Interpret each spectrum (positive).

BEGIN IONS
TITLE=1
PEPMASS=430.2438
430.2412 11 C21H36NO8+ precursor
242.1399 5 C12H20NO4+
241.0748 5
217.1261 6
216.1229 100 C10H18NO4+
159.0658 24 C7H11O4+ (piece *CCOC(=O)CCC(=O)OC)
123.1172 18 C9H15+
115.0386 10 C5H7O3+ (piece *C(=O)CCC(=O)OC)
99.0432 5 C5H7O2+
END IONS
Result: [M+H]+ of C21H35NO8, probably COC(=O)CCC(=O)OCCN1C(C)(C)CC(OC(=O)CCC(=O)OC)CC1(C)C. Class: Carboxylic acids and derivatives. Confidence 0.76. Retention 3.5 min.
Structure candidates for C21H35NO8 [M+H]+, most likely first: COC(=O)CCC(=O)OCCN1C(C)(C)CC(OC(=O)CCC(=O)OC)CC1(C)C (76%); not listed (24%)

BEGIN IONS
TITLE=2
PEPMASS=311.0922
265.0864 9 C17H13O3+ (loss of CH2O2)
248.0792 18
247.0758 100 C17H11O2+ (loss of CH2O2 + H2O)
237.0912 11 C16H13O2+ (loss of C2H2O3)
221.0964 5 C16H13O+ (loss of C2H2O4)
219.0802 16 C16H11O+ (loss of C2H4O4)
211.0742 8 C14H11O2+
191.0865 5 C15H11+
145.0659 6 C10H9O+
107.0497 15 C7H7O+
END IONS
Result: Ion C18H15O5+, likely [M+H]+ of C18H14O5; structure open. Confidence 0.88. Retention 3.5 min.

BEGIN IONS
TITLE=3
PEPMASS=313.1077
263.0743 15
253.0881 9 C16H13O3+ (loss of C2H4O2)
250.0962 15
249.0920 100 C17H13O2+ (loss of CH2O2 + H2O)
247.0770 15 C17H11O2+ (loss of CH6O3)
245.0678 13
235.0751 12 C16H11O2+ (loss of C2H6O3)
232.0868 9
231.0813 28 C17H11O+ (loss of CH6O4)
228.1031 8
225.0930 14 C15H13O2+ (loss of C3H4O3)
221.0972 19 C16H13O+ (loss of C2H4O4)
219.0795 10 C16H11O+ (loss of C2H6O4)
178.0860 9
175.0752 9 C11H11O2+
160.0509 8
129.0706 7 C10H9+
107.0487 15 C7H7O+
END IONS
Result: Ion C18H17O5+, likely [M+H]+ of C18H16O5; structure open. Confidence 0.88. Retention 3.6 min.

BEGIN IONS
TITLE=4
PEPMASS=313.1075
295.0967 26 C18H15O4+ (loss of H2O)
277.0854 20 C18H13O3+ (loss of 2 H2O)
268.1053 15
267.1022 100 C17H15O3+ (loss of CH2O2)
253.0850 10 C16H13O3+ (loss of C2H4O2)
250.0954 12
249.0912 65 C17H13O2+ (loss of CH2O2 + H2O)
239.1066 8 C16H15O2+ (loss of C2H2O3)
226.0956 8
225.0914 61 C15H13O2+ (loss of C3H4O3)
221.0961 41 C16H13O+ (loss of C2H4O4)
210.0678 18
207.0811 24 C15H11O+
197.0968 10 C14H13O+
179.0858 13 C14H11+
173.0602 18 C11H9O2+
145.0653 8 C10H9O+
107.0494 11 C7H7O+
END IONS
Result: Ion C18H17O5+, likely [M+H]+ of C18H16O5; structure open. Confidence 0.90. Retention 3.7 min.

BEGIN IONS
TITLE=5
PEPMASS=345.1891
345.1887 47 C15H30NaO7+ precursor
325.0733 11
307.0578 11
275.1991 13
274.1716 6
273.1676 100 C12H26NaO5+ (loss of C3H4O2)
271.1508 8 C12H24NaO5+ (loss of C3H6O2)
256.1183 5
230.1526 7
163.1146 6
161.1344 7 C12H17+
135.1193 6
133.0991 12
131.0838 6
125.0960 8 C8H13O+
107.0840 6
95.0859 10 C7H11+
91.0537 6
END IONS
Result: Ion C15H30NaO7+, likely [M+Na]+ of C15H30O7; structure open. This scan alone may not settle the call. Confidence 0.87. Retention 3.9 min.
Structure candidates for C15H30O7 [M+Na]+, most likely first: CCCCOCCOCCOCCOCCOCCC(=O)O (33%); not listed (67%)

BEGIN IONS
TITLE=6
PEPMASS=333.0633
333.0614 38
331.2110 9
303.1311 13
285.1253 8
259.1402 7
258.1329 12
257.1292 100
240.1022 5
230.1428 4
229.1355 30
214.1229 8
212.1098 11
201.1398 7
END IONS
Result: Ion formula C12H14N4NaO4S+; adduct and structure open. This ion alone may not settle the call. Much of the strong signal is not assigned to this ion. Retention 3.9 min.

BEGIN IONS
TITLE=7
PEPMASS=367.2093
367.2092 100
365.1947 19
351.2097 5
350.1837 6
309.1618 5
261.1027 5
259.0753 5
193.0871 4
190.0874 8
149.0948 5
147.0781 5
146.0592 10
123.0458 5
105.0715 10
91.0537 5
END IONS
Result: Best ion formula, uncertain: C18H32NaO6+. This scan alone may not settle the call. Retention 3.9 min.

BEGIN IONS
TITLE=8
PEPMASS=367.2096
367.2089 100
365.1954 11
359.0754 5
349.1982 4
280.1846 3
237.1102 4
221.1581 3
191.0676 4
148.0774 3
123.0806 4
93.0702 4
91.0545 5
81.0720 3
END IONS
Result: Best ion formula, uncertain: C18H32NaO6+. Retention 4.0 min.

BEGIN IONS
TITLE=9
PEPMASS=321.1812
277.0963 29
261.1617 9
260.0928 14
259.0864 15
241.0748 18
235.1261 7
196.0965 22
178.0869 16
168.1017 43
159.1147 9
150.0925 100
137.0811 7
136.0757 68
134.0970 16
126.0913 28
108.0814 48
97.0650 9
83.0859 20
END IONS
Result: Best ion formula, uncertain: C20H26NaO2+. This ion alone may not settle the call. Much of the strong signal is not assigned to this ion. Retention 4.0 min.

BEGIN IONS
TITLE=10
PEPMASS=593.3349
593.3337 86 C33H45N4O6+ precursor
591.3226 6
471.2678 18
470.2655 47 C26H36N3O5+
469.2509 35
468.2493 100 C26H34N3O5+
367.2041 5
346.1831 17
345.1807 87
344.1751 12 C22H22N3O+
343.1672 5
180.1018 6 C10H14NO2+
166.0874 11 C9H12NO2+
END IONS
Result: [M+H]+ of C33H44N4O6; best candidate, uncertain: Urobilinogen, CCC1=C(C)C(Cc2[nH]c(Cc3[nH]c(CC4NC(=O)C(C)=C4CC)c(C)c3CCC(=O)O)c(CCC(=O)O)c2C)NC1=O. Class: Tetrapyrroles and derivatives. Confidence 0.58. Retention 4.1 min.
Structure candidates for C33H44N4O6 [M+H]+, most likely first: Urobilinogen, CCC1=C(C)C(Cc2[nH]c(Cc3[nH]c(CC4NC(=O)C(C)=C4CC)c(C)c3CCC(=O)O)c(CCC(=O)O)c2C)NC1=O (58%); CCC=C(C)C(Cc1[nH]c(C=C2N=C(CC3NC(=O)C(C)=C3CC)C(C)=C2CCC(=O)O)c(CCC(=O)O)c1C)NC=O (4%); CCC1=C(C)C(Cc2[nH]c(Cc3[nH]c(CC4NC(=O)C(CC)=C4C)c(C)c3CCC(=O)O)c(CCC(=O)O)c2C)NC1=O (4%); not listed (34%)

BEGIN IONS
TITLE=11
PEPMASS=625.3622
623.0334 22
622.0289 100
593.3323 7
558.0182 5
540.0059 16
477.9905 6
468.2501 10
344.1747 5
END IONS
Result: Ion formula C34H49N4O7+; adduct and structure open. This scan alone may not settle the call. Much of the strong signal is not assigned to this ion. Retention 4.1 min.

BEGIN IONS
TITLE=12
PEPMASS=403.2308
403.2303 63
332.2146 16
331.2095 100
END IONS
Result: Ion C18H36NaO8+, likely [M+Na]+ of C18H36O8; structure open. Confidence 0.85. Retention 4.2 min.
Structure candidates for C18H36O8 [M+Na]+, most likely first: CC(O)COC(C)COC(C)COC(C)COC(C)COCCC(=O)O (30%); CCC(C)COCCOCCOCCOCCOCCOCCC(=O)O (12%); CC(O)COC(C)COC(C)COC(C)COC(C)COC(C)C(=O)O (in silico) (3%); not listed (55%)

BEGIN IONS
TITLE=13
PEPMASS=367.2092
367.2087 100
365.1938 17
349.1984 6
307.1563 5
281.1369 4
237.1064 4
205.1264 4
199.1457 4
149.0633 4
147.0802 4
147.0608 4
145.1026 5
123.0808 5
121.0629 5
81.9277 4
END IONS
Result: Best ion formula, uncertain: C18H32NaO6+. This scan alone may not settle the call. Retention 4.3 min.

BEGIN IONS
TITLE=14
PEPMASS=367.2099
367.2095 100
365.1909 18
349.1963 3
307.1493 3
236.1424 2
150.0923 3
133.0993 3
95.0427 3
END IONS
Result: Best ion formula, uncertain: C18H32NaO6+. This scan alone may not settle the call. Retention 4.3 min.

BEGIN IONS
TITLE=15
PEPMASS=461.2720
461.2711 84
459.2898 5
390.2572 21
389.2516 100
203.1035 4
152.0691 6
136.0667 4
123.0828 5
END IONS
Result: Ion C21H42NaO9+, likely [M+Na]+ of C21H42O9; structure open. Confidence 0.75. Retention 4.6 min.
Structure candidates for C21H42O9 [M+Na]+, most likely first: CC(O)COC(C)COC(C)COC(C)COC(C)COC(C)COCCC(=O)O (24%); CC(O)COC(C)COC(C)COC(C)COC(C)COC(C)COC(C)C(=O)O (in silico) (11%); not listed (65%)

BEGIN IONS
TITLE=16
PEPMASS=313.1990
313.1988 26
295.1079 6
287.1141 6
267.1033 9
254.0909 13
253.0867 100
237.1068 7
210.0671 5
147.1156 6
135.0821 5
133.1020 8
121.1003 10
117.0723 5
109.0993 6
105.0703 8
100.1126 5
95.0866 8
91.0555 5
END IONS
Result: Fragments with one fitting formula: 133.1020 C10H13+, 100.1126 C6H14N+, 95.0866 C7H11+. No confident formula. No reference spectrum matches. Retention 4.7 min.

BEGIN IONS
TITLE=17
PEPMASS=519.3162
519.3149 100 C24H48NaO10+ precursor
517.3188 7
516.3455 3
477.1152 4
455.2797 3
448.2975 17
447.2941 57
315.0483 3
246.1517 3
187.1190 3
163.1143 4
157.1016 3 C12H13+
123.0390 3
97.0644 3
END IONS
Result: Ion C24H48NaO10+, likely [M+Na]+ of C24H48O10; structure open. This scan alone may not settle the call. Confidence 0.76. Retention 4.9 min.
Structure candidates for C24H48O10 [M+Na]+, most likely first: CC(O)COC(C)COC(C)COC(C)COC(C)COC(C)COC(C)COCCC(=O)O (16%); CC(O)COC(C)COC(C)COC(C)COC(C)COC(C)COC(C)COC(C)C(=O)O (in silico) (3%); not listed (81%)

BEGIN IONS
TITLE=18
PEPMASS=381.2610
381.2617 100 C23H35F2O2+ precursor
379.2372 7
379.2061 8
319.2636 7 C21H35O2+ (loss of C2F2)
223.0937 5 C13H13F2O+
209.0790 5
198.1356 5
189.1296 5
179.0680 8 C11H9F2+
177.0912 5 C11H13O2+
131.0853 5 C10H11+
123.0825 5
123.0418 8
109.0622 5
END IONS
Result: [M+H]+ of C23H34F2O2; best candidate, uncertain: C=C1C(O)CC(=CC=C2CCCC3(C)C2CCC3C(C)CC(F)F)CC1O. This scan alone may not settle the call. Confidence 0.60. Retention 5.0 min.
Structure candidates for C23H34F2O2 [M+H]+, most likely first: C=C1C(O)CC(=CC=C2CCCC3(C)C2CCC3C(C)CC(F)F)CC1O (60%); not listed (40%)

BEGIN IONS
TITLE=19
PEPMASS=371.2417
371.2401 100 C18H36NaO6+ precursor
330.2003 3
329.1949 18 C15H30NaO6+ (loss of C3H6)
289.2202 2
221.0574 2
157.0153 2
133.1023 4 C10H13+
123.0824 6 C8H11O+
109.1016 2 C8H13+
93.0717 2 C7H9+
END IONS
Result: Best ion formula, uncertain: C18H36NaO6+. This scan alone may not settle the call. Confidence 0.69. Retention 5.1 min.

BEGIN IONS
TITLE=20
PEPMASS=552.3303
552.3342 100 C33H46NO6+ precursor
550.4179 6
550.3733 9
550.2844 8
549.3580 5
549.3035 5
535.3256 13
534.3228 41 C33H44NO5+ (loss of H2O)
331.1552 5 C19H23O5+
265.1348 5
235.1273 5
205.1596 5 C14H21O+
149.1310 7
149.0969 6 C10H13O+
137.0598 6 C8H9O2+
133.1019 5 C10H13+
123.0805 7 C8H11O+
END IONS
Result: Best ion formula, uncertain: C33H46NO6+. This scan alone may not settle the call. Confidence 0.77. Retention 5.2 min.

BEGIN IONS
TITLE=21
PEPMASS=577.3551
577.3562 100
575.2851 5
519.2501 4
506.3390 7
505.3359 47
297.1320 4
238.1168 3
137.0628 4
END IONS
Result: Ion C27H54NaO11+, likely [M+Na]+ of C27H54O11; structure open. This scan alone may not settle the call. Confidence 0.90. Retention 5.3 min.
Structure candidates for C27H54O11 [M+Na]+, most likely first: CCCCCCCCOCCOCCOCCOCCOCCOCCOCCOCCOCCC(=O)O (41%); not listed (59%)

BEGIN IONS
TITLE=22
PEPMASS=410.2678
410.2654 7 C19H41NO6P+ precursor
392.2581 6 C19H39NO5P+ (loss of H2O)
336.2309 5 C16H35NO4P+ (loss of C3H6O2)
257.2642 4
256.2650 24 C16H34NO+
239.2587 16
238.2529 100 C16H32N+
155.0096 9 C3H8O5P+
123.0808 4 C8H11O+
END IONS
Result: Ion C19H41NO6P+, likely [M+H]+ of C19H40NO6P; structure open. Confidence 0.80. Retention 5.9 min.

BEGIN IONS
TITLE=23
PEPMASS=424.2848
424.2858 7 C20H43NO6P+ precursor
350.2477 7 C17H37NO4P+ (loss of C3H6O2)
271.2860 4
270.2812 25 C17H36NO+
253.2737 17
252.2697 100 C17H34N+
155.0107 7 C3H8O5P+
84.0820 6 C5H10N+
END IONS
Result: Ion C20H43NO6P+, likely [M+H]+ of C20H42NO6P; structure open. Class: Glycerophospholipids. Confidence 0.88. Retention 6.2 min.

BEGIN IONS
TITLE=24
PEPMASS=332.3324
332.3303 11 C23H42N+ precursor
212.2397 25 C14H30N+
120.0899 11
119.0860 100 C9H11+
117.0721 7 C9H9+
91.0530 9 C7H7+
END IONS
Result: [M]+ of C23H42N; probably dodecyl-[(4-ethylphenyl)methyl]-dimethylazanium, CCCCCCCCCCCC[N+](C)(C)Cc1ccc(CC)cc1 or a near isomer. Class: Benzene and substituted derivatives. Confidence 0.72. Retention 6.8 min.
Structure candidates for C23H42N [M]+, most likely first: dodecyl-[(4-ethylphenyl)methyl]-dimethylazanium, CCCCCCCCCCCC[N+](C)(C)Cc1ccc(CC)cc1 (72%); not listed (28%)

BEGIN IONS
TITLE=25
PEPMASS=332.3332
332.3362 9 C23H42N+ precursor
213.2414 7
212.2386 21 C14H30N+
120.0883 19
119.0856 100 C9H11+
117.0711 15 C9H9+
END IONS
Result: [M]+ of C23H42N; probably dodecyl-[(4-ethylphenyl)methyl]-dimethylazanium, CCCCCCCCCCCC[N+](C)(C)Cc1ccc(CC)cc1 or a near isomer. Class: Benzene and substituted derivatives. Confidence 0.71. Retention 6.8 min.
Structure candidates for C23H42N [M]+, most likely first: dodecyl-[(4-ethylphenyl)methyl]-dimethylazanium, CCCCCCCCCCCC[N+](C)(C)Cc1ccc(CC)cc1 (71%); not listed (29%)

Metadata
Organism: Ceratotherium simum simum
MS platform: maXis
Preparation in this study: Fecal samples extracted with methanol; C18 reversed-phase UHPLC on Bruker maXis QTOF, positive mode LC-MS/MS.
Sample metadata: material: feces; extract: methanol; method: C18 UHPLC, Bruker maXis QTOF, positive mode
Title: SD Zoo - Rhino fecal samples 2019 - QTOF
Tags: rhino, transition, fecal metabolome
